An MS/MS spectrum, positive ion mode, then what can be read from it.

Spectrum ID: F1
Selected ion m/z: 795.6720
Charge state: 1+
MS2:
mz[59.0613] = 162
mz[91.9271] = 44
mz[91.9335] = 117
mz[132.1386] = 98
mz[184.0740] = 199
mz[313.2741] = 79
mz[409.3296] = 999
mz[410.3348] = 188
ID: Low-mass fragments fit 132.1386 C7H18NO+, 59.0613 C2H7N2+. Formula: undetermined. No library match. Retention 8.5 min.

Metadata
Organism or sample type: Homo sapiens
Instrument: Q-Exactive
Preparation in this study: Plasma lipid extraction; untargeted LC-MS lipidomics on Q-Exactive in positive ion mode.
Method: positive mode LC-MS, Q-Exactive
Clinical group: normal control
Material: plasma
Project: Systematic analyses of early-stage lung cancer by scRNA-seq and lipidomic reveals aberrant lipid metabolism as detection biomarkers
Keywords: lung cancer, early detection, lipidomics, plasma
